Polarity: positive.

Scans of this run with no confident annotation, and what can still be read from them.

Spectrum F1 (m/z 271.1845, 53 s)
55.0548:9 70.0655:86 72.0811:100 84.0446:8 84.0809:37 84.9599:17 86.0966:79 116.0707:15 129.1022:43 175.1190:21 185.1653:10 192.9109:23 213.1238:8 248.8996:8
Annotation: By mass alone: 86.0966 C5H12N+, 84.0809 C5H10N+, 84.0446 C4H6NO+, 72.0811 C4H10N+, 70.0655 C4H8N+, 55.0548 C4H7+. Possible markers: 86.0966 (leucine or isoleucine immonium), 84.0809 (lysine or pipecolate immonium), 70.0655 (proline immonium).

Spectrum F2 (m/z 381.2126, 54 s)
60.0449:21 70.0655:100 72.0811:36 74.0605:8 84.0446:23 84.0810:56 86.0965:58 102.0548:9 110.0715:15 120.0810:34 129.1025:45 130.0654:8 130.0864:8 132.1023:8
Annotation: Ion formula probably C16H30N4NaO5+. Another ion of the same compound would help confirm this.
Peak assignments: 132.1023 C6H14NO2+; 130.0864 C6H12NO2+; 130.0654 C9H8N+; 129.1025 C6H13N2O+; 120.0810 C8H10N+; 110.0715 C5H8N3+; 102.0548 C4H8NO2+; 86.0965 C5H12N+; 84.0810 C5H10N+; 84.0446 C4H6NO+; 74.0605 C3H8NO+; 72.0811 C4H10N+; 70.0655 C4H8N+; 60.0449 C2H6NO+

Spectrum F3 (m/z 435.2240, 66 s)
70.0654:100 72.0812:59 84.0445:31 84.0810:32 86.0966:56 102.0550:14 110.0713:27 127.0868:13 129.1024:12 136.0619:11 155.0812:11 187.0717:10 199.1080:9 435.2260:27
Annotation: By mass alone: 136.0619 C5H6N5+, 129.1024 C6H13N2O+, 127.0868 C6H11N2O+, 110.0713 C5H8N3+, 102.0550 C4H8NO2+, 86.0966 C5H12N+, 84.0810 C5H10N+, 84.0445 C4H6NO+, 72.0812 C4H10N+, 70.0654 C4H8N+. Possible markers: 110.0713 (histidine immonium), 86.0966 (leucine or isoleucine immonium), 84.0810 (lysine or pipecolate immonium). Formula candidates: C21H31N4O6+, score 0.25.

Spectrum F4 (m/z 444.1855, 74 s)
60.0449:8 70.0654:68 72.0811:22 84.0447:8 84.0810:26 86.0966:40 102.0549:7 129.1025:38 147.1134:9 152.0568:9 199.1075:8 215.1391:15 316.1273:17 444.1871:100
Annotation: Ion C19H27N5NaO6+, likely [M+Na]+ of C19H27N5O6; structure open. Class: Polypeptides.
Peak assignments: 444.1871 C19H27N5NaO6+ (precursor); 316.1273 C14H19N3NaO4+ (C5H8N2O2 lost); 215.1391 C10H19N2O3+; 199.1075 C9H15N2O3+; 152.0568 C5H6N5O+; 147.1134 C6H15N2O2+; 129.1025 C6H13N2O+; 102.0549 C4H8NO2+; 86.0966 C5H12N+; 84.0810 C5H10N+; 84.0447 C4H6NO+; 72.0811 C4H10N+; 70.0654 C4H8N+; 60.0449 C2H6NO+

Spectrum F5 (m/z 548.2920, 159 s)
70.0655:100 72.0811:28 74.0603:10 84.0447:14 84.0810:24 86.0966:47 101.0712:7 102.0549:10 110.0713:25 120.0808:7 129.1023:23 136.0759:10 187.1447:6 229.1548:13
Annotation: By mass alone: 136.0759 C8H10NO+, 129.1023 C6H13N2O+, 120.0808 C8H10N+, 110.0713 C5H8N3+, 102.0549 C4H8NO2+, 101.0712 C4H9N2O+, 86.0966 C5H12N+, 84.0810 C5H10N+, 84.0447 C4H6NO+, 74.0603 C3H8NO+, 72.0811 C4H10N+, 70.0655 C4H8N+. Possible markers: 110.0713 (histidine immonium), 86.0966 (leucine or isoleucine immonium), 84.0810 (lysine or pipecolate immonium).

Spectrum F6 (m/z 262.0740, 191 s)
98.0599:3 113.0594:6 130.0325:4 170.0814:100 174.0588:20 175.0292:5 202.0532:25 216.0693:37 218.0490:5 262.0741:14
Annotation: Ion formula probably C10H16NO5S+. Class: Carboxylic acids and derivatives.
Peak assignments: 262.0741 C10H16NO5S+ (precursor); 218.0490 C8H12NO4S+ (C2H4O lost); 216.0693 C9H14NO3S+ (CH2O2 lost); 202.0532 C8H12NO3S+ (C2H4O2 lost); 174.0588 C7H12NO2S+ (C3H4O3 lost); 170.0814 C8H12NO3+ (C2H4O2S lost); 113.0594 C6H9O2+ (C4H7NO3S lost)

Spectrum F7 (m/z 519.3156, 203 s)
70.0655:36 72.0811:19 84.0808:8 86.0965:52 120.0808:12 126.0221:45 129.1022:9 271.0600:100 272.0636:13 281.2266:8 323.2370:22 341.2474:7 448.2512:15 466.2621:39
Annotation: Ion formula probably C25H44N4NaO6+. Another ion of the same compound would help confirm this.
Peak assignments: 341.2474 C23H33O2+ (C2H11N4NaO4 lost); 323.2370 C23H31O+ (C2H13N4NaO5 lost); 281.2266 C21H29+; 129.1022 C6H13N2O+; 120.0808 C8H10N+; 86.0965 C5H12N+; 84.0808 C5H10N+; 72.0811 C4H10N+; 70.0655 C4H8N+

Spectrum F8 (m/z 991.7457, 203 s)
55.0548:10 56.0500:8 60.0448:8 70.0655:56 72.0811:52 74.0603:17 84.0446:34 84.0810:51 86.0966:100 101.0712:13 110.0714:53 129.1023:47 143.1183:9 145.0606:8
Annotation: By mass alone: 145.0606 C5H9N2O3+, 143.1183 C7H15N2O+, 129.1023 C6H13N2O+, 110.0714 C5H8N3+, 101.0712 C4H9N2O+, 86.0966 C5H12N+, 84.0810 C5H10N+, 84.0446 C4H6NO+, 74.0603 C3H8NO+, 72.0811 C4H10N+, 70.0655 C4H8N+, 60.0448 C2H6NO+, 56.0500 C3H6N+, 55.0548 C4H7+. Possible markers: 110.0714 (histidine immonium), 86.0966 (leucine or isoleucine immonium), 84.0810 (lysine or pipecolate immonium).

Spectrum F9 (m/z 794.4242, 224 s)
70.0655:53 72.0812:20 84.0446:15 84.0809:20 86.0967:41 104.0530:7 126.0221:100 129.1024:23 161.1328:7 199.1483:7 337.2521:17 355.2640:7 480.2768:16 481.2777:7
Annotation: By mass alone: 161.1328 C12H17+, 129.1024 C6H13N2O+, 86.0967 C5H12N+, 84.0809 C5H10N+, 84.0446 C4H6NO+, 72.0812 C4H10N+, 70.0655 C4H8N+. Possible markers: 86.0967 (leucine or isoleucine immonium), 84.0809 (lysine or pipecolate immonium), 70.0655 (proline immonium).

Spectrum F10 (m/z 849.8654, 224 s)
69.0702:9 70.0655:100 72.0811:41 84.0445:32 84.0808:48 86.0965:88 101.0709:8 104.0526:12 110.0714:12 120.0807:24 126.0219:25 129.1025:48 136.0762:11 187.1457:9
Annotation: By mass alone: 136.0762 C8H10NO+, 129.1025 C6H13N2O+, 120.0807 C8H10N+, 110.0714 C5H8N3+, 101.0709 C4H9N2O+, 86.0965 C5H12N+, 84.0808 C5H10N+, 84.0445 C4H6NO+, 72.0811 C4H10N+, 70.0655 C4H8N+, 69.0702 C5H9+. Possible markers: 120.0807 (phenylalanine immonium), 86.0965 (leucine or isoleucine immonium), 84.0808 (lysine or pipecolate immonium).

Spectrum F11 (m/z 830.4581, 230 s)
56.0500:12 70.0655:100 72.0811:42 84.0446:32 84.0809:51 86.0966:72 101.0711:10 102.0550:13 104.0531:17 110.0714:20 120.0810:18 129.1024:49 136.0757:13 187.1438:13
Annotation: By mass alone: 136.0757 C8H10NO+, 129.1024 C6H13N2O+, 120.0810 C8H10N+, 110.0714 C5H8N3+, 102.0550 C4H8NO2+, 101.0711 C4H9N2O+, 86.0966 C5H12N+, 84.0809 C5H10N+, 84.0446 C4H6NO+, 72.0811 C4H10N+, 70.0655 C4H8N+, 56.0500 C3H6N+. Possible markers: 120.0810 (phenylalanine immonium), 110.0714 (histidine immonium), 86.0966 (leucine or isoleucine immonium).

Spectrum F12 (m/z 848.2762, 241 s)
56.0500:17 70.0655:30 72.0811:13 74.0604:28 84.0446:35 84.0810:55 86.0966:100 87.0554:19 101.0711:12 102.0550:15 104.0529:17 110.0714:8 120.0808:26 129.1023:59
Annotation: By mass alone: 129.1023 C6H13N2O+, 120.0808 C8H10N+, 110.0714 C5H8N3+, 102.0550 C4H8NO2+, 101.0711 C4H9N2O+, 87.0554 C3H7N2O+, 86.0966 C5H12N+, 84.0810 C5H10N+, 84.0446 C4H6NO+, 74.0604 C3H8NO+, 72.0811 C4H10N+, 70.0655 C4H8N+, 56.0500 C3H6N+. Possible markers: 120.0808 (phenylalanine immonium), 86.0966 (leucine or isoleucine immonium), 84.0810 (lysine or pipecolate immonium).

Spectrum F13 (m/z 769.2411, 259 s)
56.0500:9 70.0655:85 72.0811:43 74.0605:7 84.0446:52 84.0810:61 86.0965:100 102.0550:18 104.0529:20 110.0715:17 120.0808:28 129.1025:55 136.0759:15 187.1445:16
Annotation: By mass alone: 136.0759 C8H10NO+, 129.1025 C6H13N2O+, 120.0808 C8H10N+, 110.0715 C5H8N3+, 102.0550 C4H8NO2+, 86.0965 C5H12N+, 84.0810 C5H10N+, 84.0446 C4H6NO+, 74.0605 C3H8NO+, 72.0811 C4H10N+, 70.0655 C4H8N+, 56.0500 C3H6N+. Possible markers: 136.0759 (tyrosine immonium), 120.0808 (phenylalanine immonium), 110.0715 (histidine immonium).

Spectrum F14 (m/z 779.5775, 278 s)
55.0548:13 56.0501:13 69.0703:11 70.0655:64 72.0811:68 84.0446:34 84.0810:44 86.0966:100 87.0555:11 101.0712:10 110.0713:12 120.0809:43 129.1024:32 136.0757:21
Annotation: By mass alone: 136.0757 C8H10NO+, 129.1024 C6H13N2O+, 120.0809 C8H10N+, 110.0713 C5H8N3+, 101.0712 C4H9N2O+, 87.0555 C3H7N2O+, 86.0966 C5H12N+, 84.0810 C5H10N+, 84.0446 C4H6NO+, 72.0811 C4H10N+, 70.0655 C4H8N+, 69.0703 C5H9+, 56.0501 C3H6N+, 55.0548 C4H7+. Possible markers: 136.0757 (tyrosine immonium), 120.0809 (phenylalanine immonium), 86.0966 (leucine or isoleucine immonium).

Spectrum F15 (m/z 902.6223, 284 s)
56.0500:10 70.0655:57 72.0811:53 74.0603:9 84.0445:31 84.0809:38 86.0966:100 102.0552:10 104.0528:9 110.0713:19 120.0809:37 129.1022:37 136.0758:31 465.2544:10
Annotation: By mass alone: 136.0758 C8H10NO+, 129.1022 C6H13N2O+, 120.0809 C8H10N+, 110.0713 C5H8N3+, 102.0552 C4H8NO2+, 86.0966 C5H12N+, 84.0809 C5H10N+, 84.0445 C4H6NO+, 74.0603 C3H8NO+, 72.0811 C4H10N+, 70.0655 C4H8N+, 56.0500 C3H6N+. Possible markers: 136.0758 (tyrosine immonium), 120.0809 (phenylalanine immonium), 110.0713 (histidine immonium).

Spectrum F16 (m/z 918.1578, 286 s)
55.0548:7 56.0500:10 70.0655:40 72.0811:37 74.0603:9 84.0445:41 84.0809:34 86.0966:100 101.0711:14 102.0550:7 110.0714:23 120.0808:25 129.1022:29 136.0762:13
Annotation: By mass alone: 136.0762 C8H10NO+, 129.1022 C6H13N2O+, 120.0808 C8H10N+, 110.0714 C5H8N3+, 102.0550 C4H8NO2+, 101.0711 C4H9N2O+, 86.0966 C5H12N+, 84.0809 C5H10N+, 84.0445 C4H6NO+, 74.0603 C3H8NO+, 72.0811 C4H10N+, 70.0655 C4H8N+, 56.0500 C3H6N+, 55.0548 C4H7+. Possible markers: 120.0808 (phenylalanine immonium), 110.0714 (histidine immonium), 86.0966 (leucine or isoleucine immonium).

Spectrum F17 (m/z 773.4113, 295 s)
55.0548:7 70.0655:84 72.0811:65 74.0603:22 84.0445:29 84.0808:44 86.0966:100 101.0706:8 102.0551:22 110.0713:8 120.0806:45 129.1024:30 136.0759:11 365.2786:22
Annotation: By mass alone: 136.0759 C8H10NO+, 129.1024 C6H13N2O+, 120.0806 C8H10N+, 110.0713 C5H8N3+, 102.0551 C4H8NO2+, 101.0706 C4H9N2O+, 86.0966 C5H12N+, 84.0808 C5H10N+, 84.0445 C4H6NO+, 74.0603 C3H8NO+, 72.0811 C4H10N+, 70.0655 C4H8N+, 55.0548 C4H7+. Possible markers: 120.0806 (phenylalanine immonium), 86.0966 (leucine or isoleucine immonium), 84.0808 (lysine or pipecolate immonium).

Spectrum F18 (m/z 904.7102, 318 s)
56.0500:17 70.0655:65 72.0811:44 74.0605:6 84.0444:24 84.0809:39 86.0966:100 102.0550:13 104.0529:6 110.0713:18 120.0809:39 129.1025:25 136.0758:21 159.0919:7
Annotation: By mass alone: 159.0919 C10H11N2+, 136.0758 C8H10NO+, 129.1025 C6H13N2O+, 120.0809 C8H10N+, 110.0713 C5H8N3+, 102.0550 C4H8NO2+, 86.0966 C5H12N+, 84.0809 C5H10N+, 84.0444 C4H6NO+, 74.0605 C3H8NO+, 72.0811 C4H10N+, 70.0655 C4H8N+, 56.0500 C3H6N+. Possible markers: 136.0758 (tyrosine immonium), 120.0809 (phenylalanine immonium), 110.0713 (histidine immonium).

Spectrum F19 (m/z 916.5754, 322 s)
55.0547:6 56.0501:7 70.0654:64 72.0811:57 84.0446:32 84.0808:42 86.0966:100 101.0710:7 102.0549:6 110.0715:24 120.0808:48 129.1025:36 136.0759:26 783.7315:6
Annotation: By mass alone: 136.0759 C8H10NO+, 129.1025 C6H13N2O+, 120.0808 C8H10N+, 102.0549 C4H8NO2+, 101.0710 C4H9N2O+, 86.0966 C5H12N+, 84.0808 C5H10N+, 84.0446 C4H6NO+, 72.0811 C4H10N+, 70.0654 C4H8N+, 56.0501 C3H6N+, 55.0547 C4H7+. Possible markers: 136.0759 (tyrosine immonium), 120.0808 (phenylalanine immonium), 86.0966 (leucine or isoleucine immonium).

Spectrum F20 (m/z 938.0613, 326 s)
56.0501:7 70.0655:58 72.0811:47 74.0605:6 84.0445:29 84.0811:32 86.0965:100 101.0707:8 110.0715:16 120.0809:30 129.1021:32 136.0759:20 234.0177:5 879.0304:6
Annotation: By mass alone: 136.0759 C8H10NO+, 120.0809 C8H10N+, 110.0715 C5H8N3+, 101.0707 C4H9N2O+, 86.0965 C5H12N+, 84.0811 C5H10N+, 84.0445 C4H6NO+, 74.0605 C3H8NO+, 72.0811 C4H10N+, 70.0655 C4H8N+, 56.0501 C3H6N+. Possible markers: 136.0759 (tyrosine immonium), 120.0809 (phenylalanine immonium), 110.0715 (histidine immonium).

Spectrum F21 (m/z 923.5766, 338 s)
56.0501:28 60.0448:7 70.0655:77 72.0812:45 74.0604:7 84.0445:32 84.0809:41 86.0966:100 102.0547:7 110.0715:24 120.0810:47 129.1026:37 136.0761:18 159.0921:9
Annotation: By mass alone: 159.0921 C10H11N2+, 136.0761 C8H10NO+, 129.1026 C6H13N2O+, 120.0810 C8H10N+, 110.0715 C5H8N3+, 102.0547 C4H8NO2+, 86.0966 C5H12N+, 84.0809 C5H10N+, 84.0445 C4H6NO+, 74.0604 C3H8NO+, 72.0812 C4H10N+, 70.0655 C4H8N+, 60.0448 C2H6NO+, 56.0501 C3H6N+. Possible markers: 136.0761 (tyrosine immonium), 120.0810 (phenylalanine immonium), 110.0715 (histidine immonium).

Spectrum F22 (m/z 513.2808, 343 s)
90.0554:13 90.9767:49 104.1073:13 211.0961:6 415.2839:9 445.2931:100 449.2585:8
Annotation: By mass alone: 104.1073 C5H14NO+, 90.0554 C3H8NO2+.

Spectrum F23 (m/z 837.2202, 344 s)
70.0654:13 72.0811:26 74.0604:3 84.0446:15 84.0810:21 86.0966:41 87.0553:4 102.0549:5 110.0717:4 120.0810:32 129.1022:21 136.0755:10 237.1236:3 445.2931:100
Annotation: By mass alone: 120.0810 C8H10N+, 102.0549 C4H8NO2+, 86.0966 C5H12N+, 84.0810 C5H10N+, 84.0446 C4H6NO+, 72.0811 C4H10N+, 70.0654 C4H8N+. Possible markers: 120.0810 (phenylalanine immonium), 86.0966 (leucine or isoleucine immonium), 84.0810 (lysine or pipecolate immonium).

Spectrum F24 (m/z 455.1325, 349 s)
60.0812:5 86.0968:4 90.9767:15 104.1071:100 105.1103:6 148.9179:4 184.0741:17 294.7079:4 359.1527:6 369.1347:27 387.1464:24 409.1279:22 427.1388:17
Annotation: Neutral losses: CO to 427.1388, CH2O2 to 409.1279. By mass alone: 104.1071 C5H14NO+. Possible markers: 104.1071 (choline). Formula candidates: C23H20N4NaO5+, score 0.19.

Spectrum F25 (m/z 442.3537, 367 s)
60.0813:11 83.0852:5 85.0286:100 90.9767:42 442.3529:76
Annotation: Ion formula C25H48NO5+; adduct and structure open.
Peak assignments: 442.3529 C25H48NO5+ (precursor); 85.0286 C4H5O2+; 83.0852 C6H11+; 60.0813 C3H10N+
